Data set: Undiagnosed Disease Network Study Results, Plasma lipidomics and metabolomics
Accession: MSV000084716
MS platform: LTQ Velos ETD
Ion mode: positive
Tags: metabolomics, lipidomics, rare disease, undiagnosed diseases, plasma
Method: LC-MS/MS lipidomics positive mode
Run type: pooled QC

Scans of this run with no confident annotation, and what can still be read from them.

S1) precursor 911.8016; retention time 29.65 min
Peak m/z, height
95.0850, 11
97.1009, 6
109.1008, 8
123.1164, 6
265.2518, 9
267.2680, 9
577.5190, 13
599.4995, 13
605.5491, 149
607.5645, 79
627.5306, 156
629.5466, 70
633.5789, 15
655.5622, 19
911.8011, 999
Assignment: Ion C57H108NaO6+, likely [M+Na]+ of C57H108O6; structure open. Class: Glycerolipids. (p = 0.87).
Annotated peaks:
- 95.0850: C7H11+
- 97.1009: C7H13+
- 109.1008: C8H13+
- 123.1164: C9H15+
- 265.2518: C18H33O+
- 267.2680: C18H35O+
- 577.5190: C37H69O4+
- 599.4995: C37H68NaO4+
- 627.5306: C39H72NaO4+
- 655.5622: C41H76NaO4+
- 911.8011: precursor

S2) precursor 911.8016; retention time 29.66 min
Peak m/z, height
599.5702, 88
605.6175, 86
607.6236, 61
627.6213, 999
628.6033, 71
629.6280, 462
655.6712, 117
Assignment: The ion is C57H108NaO6+. This scan alone may not settle the call.

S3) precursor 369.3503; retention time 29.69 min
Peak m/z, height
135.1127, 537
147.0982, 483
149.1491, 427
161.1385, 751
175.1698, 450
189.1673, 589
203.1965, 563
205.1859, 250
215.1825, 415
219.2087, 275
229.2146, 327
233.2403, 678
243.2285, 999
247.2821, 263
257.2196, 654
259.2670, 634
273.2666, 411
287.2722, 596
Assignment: Tentative composition C27H45+. This scan alone may not settle the call. Some main peaks are unassigned, so the spectrum may be mixed.
